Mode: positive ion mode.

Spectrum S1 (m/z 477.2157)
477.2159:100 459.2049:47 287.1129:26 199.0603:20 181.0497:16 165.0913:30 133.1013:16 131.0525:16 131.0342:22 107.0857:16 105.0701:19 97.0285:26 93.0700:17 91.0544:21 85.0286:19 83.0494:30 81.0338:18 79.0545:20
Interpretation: Losses from the precursor: H2O to 459.2049. Fragments with one fitting formula: 165.0913 C10H13O2+, 133.1013 C10H13+, 131.0342 C5H7O4+, 107.0857 C8H11+, 105.0701 C8H9+, 97.0285 C5H5O2+, 93.0700 C7H9+, 91.0544 C7H7+, 85.0286 C4H5O2+, 83.0494 C5H7O+, 81.0338 C5H5O+, 79.0545 C6H7+. Possible markers: 91.0544 (benzyl or tropylium). Ranked ion formulas (unconfirmed): C22H37O9S+ 0.35. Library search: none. Observed at 57 s.

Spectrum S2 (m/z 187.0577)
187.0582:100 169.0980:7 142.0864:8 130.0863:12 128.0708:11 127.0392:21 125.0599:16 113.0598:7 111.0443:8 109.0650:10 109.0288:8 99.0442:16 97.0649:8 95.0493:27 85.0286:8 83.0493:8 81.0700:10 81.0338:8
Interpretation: Likely formula C6H12O5 ([M+Na]+, ion C6H12NaO5+). Observed at 57 s.

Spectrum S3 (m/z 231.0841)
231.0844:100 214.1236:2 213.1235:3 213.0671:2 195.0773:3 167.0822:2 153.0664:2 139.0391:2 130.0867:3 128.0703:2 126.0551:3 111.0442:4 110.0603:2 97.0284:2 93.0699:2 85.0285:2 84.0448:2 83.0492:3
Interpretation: Likely formula C8H16O6 ([M+Na]+, ion C8H16NaO6+). Observed at 60 s.

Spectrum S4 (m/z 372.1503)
177.0760:34[C7H13O5+] 173.0449:16[C7H9O5+] 159.0654:35[C7H11O4+] 159.0292:15[C6H7O5+] 155.0341:41[C7H7O4+] 147.0652:14[C6H11O4+] 145.0497:30[C6H9O4+] 141.0184:99[C6H5O4+] 129.0547:32[C6H9O3+] 127.0392:39[C6H7O3+] 111.0442:42[C6H7O2+] 101.0599:15[C5H9O2+] 99.0441:36[C5H7O2+] 97.0286:38[C5H5O2+] 87.0442:46[C4H7O2+] 85.0286:94[C4H5O2+] 83.0494:35[C5H7O+] 75.0444:100[C3H7O2+]
Interpretation: [M+NH4]+ of C13H22O11; a weak lead is COC1OC(C(=O)O)C(OC2OC(C)C(O)C(O)C2O)C(O)C1O or something close to it. Class: Organooxygen compounds. Observed at 60 s.

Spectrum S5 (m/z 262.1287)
244.1167:100 226.1068:25[C11H16NO4+] 212.0920:25[C10H14NO4+] 184.0971:49[C9H14NO3+] 166.0864:23[C9H12NO2+] 152.0708:38[C8H10NO2+] 142.0865:23[C7H12NO2+] 134.0814:25[C5H12NO3+] 134.0599:32[C8H8NO+] 129.0547:24[C6H9O3+] 128.0708:35[C6H10NO2+] 126.0550:31[C6H8NO2+] 125.0598:26[C7H9O2+] 124.0757:34[C7H10NO+] 111.0443:47[C6H7O2+] 110.0600:23[C6H8NO+] 85.0286:35[C4H5O2+] 83.0494:34[C5H7O+]
Interpretation: Likely formula C11H19NO6 ([M+H]+, ion C11H20NO6+). Observed at 61 s.

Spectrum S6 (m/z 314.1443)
297.1072:13 265.0922:66[C10H17O8+] 247.0815:22[C10H15O7+] 229.0711:95[C10H13O6+] 211.0602:36[C10H11O5+] 199.0602:22[C9H11O5+] 169.0498:21[C8H9O4+] 157.0495:15[C7H9O4+] 151.0392:20[C8H7O3+] 139.0392:29[C7H7O3+] 133.0497:69[C5H9O4+] 127.0392:100[C6H7O3+] 115.0391:82[C5H7O3+] 103.0391:27[C4H7O3+] 99.0441:9[C5H7O2+] 97.0286:79[C5H5O2+] 85.0286:49[C4H5O2+] 81.0336:10[C5H5O+]
Interpretation: [M+NH4]+ of C11H20O9; a weak lead is COC(=O)C1(OC)CC(O)C(O)C(C(O)C(O)CO)O1 or something close to it. Class: Organooxygen compounds. Observed at 62 s.
Chance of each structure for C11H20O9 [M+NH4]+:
  COC(=O)C1(OC)CC(O)C(O)C(C(O)C(O)CO)O1: 20%
  not listed: 80%

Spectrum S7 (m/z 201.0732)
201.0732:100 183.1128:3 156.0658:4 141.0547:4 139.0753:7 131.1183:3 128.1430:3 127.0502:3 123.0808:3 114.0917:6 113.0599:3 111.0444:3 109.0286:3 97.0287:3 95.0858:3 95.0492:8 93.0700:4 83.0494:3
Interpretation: Fragments with one fitting formula: 156.0658 C7H10NO3+, 127.0502 C5H7N2O2+. No confident formula. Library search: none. Observed at 62 s.

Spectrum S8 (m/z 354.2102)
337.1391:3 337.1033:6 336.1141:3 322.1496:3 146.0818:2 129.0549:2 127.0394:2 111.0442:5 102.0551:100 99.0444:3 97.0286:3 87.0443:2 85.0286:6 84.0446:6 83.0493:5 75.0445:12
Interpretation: Ranked ion formulas (unconfirmed): C19H32NO3S+ 0.85. Top candidate: [M+H]+ of C19H31NO3S. If C19H32NO3S+: main product ions: 111.0442 C6H7O2+, 102.0551 C4H8NO2+, 85.0286 C4H5O2+, 84.0446 C4H6NO+, 83.0493 C5H7O+, 75.0445 C3H7O2+. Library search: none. Observed at 63 s.

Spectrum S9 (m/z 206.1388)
206.1378:52[precursor] 174.1128:80[C8H16NO3+] 174.0766:23 156.0657:100 146.0812:26[C6H12NO3+] 142.0864:22[C7H12NO2+] 132.1021:31[C6H14NO2+] 128.0707:21[C6H10NO2+] 114.0551:59 113.0599:25[C6H9O2+] 112.0758:25[C6H10NO+] 110.0601:23[C6H8NO+] 102.0550:21[C4H8NO2+] 99.0442:29[C5H7O2+] 98.0602:27[C5H8NO+] 97.0649:28[C6H9O+] 97.0285:24[C5H5O2+] 88.0759:51[C4H10NO+]
Interpretation: Ion formula C9H20NO4+; adduct and structure open. Observed at 66 s.

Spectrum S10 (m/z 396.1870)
379.1075:14 218.1023:27[C9H16NO5+] 200.0920:31[C9H14NO4+] 186.0759:13[C8H12NO4+] 182.0812:21[C9H12NO3+] 170.0816:18[C8H12NO3+] 168.0657:42[C8H10NO3+] 158.0812:15[C7H12NO3+] 141.0549:11[C7H9O3+] 140.0710:19[C7H10NO2+] 138.0551:100[C7H8NO2+] 128.0707:11[C6H10NO2+] 126.0551:45[C6H8NO2+] 125.0598:31[C7H9O2+] 111.0440:14[C6H7O2+] 98.0601:15[C5H8NO+] 84.0445:14[C4H6NO+] 83.0493:13[C5H7O+]
Interpretation: [M+H]+ of C16H29NO10; a weak lead is COC1OC(C)C(OC2OC(CO)C(O)C(OC)C2NC(C)=O)C(O)C1O or something close to it. Class: Organooxygen compounds. Observed at 70 s.

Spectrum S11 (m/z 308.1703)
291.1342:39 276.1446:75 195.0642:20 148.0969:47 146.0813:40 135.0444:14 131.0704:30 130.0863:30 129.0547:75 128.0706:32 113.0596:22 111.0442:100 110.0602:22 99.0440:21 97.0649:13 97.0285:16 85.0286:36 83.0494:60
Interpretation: Losses from the precursor: CH4O to 276.1446. Ranked ion formulas (unconfirmed): C13H26NO7+ 0.82. If C13H26NO7+: peaks explained: 276.1446 C12H22NO6+, 135.0444 C8H7O2+, 131.0704 C6H11O3+, 129.0547 C6H9O3+, 113.0596 C6H9O2+, 111.0442 C6H7O2+, 99.0440 C5H7O2+, 97.0649 C6H9O+, 97.0285 C5H5O2+, 85.0286 C4H5O2+, 83.0494 C5H7O+. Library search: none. Observed at 74 s.

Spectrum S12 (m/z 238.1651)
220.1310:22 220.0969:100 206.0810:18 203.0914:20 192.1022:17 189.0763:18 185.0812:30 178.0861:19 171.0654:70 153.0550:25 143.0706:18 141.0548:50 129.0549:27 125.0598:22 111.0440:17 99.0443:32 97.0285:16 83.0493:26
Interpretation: Best ion formula, uncertain: C10H24NO5+. Another ion of the same compound would help confirm this. Observed at 76 s.

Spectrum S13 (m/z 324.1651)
307.1280:65 307.0923:23 306.1013:22 292.1396:100[C12H22NO7+] 279.1346:26 274.1287:25[C12H20NO6+] 179.0705:31[C10H11O3+] 169.0496:23[C8H9O4+] 130.0867:50[C6H12NO2+] 127.0391:39[C6H7O3+] 113.0597:27[C6H9O2+] 111.0442:27[C6H7O2+] 99.0441:26[C5H7O2+] 98.0601:28[C5H8NO+] 97.0285:25[C5H5O2+] 87.0444:36[C4H7O2+] 85.0288:35[C4H5O2+] 83.0494:25[C5H7O+]
Interpretation: Best ion formula, uncertain: C13H26NO8+. Observed at 77 s.

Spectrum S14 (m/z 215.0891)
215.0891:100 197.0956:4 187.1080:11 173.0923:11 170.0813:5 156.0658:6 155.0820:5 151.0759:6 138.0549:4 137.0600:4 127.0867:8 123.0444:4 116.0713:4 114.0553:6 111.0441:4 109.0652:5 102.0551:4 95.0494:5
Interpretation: Best ion formula, uncertain: C8H16NaO5+. Observed at 78 s.

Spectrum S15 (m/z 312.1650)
295.1271:47 294.0999:35 259.0801:26 245.0659:100 199.0601:37[C9H11O5+] 185.0450:53 171.0656:23[C8H11O4+] 169.0500:30[C8H9O4+] 167.0348:29[C8H7O4+] 155.0340:34[C7H7O4+] 139.0391:55[C7H7O3+] 127.0391:50[C6H7O3+] 125.0599:24[C7H9O2+] 115.0392:25[C5H7O3+] 113.0600:24[C6H9O2+] 111.0441:31[C6H7O2+] 97.0285:45[C5H5O2+] 75.0443:29[C3H7O2+]
Interpretation: Best ion formula, uncertain: C12H26NO8+. Another ion of the same compound would help confirm this. Observed at 83 s.

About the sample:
Source given for the study: Ocean Environmental Samples
Instrument: Q Exactive
Study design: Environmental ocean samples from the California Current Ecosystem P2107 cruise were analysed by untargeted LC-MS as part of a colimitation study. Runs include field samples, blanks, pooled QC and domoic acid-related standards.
Method: Q Exactive
Dataset: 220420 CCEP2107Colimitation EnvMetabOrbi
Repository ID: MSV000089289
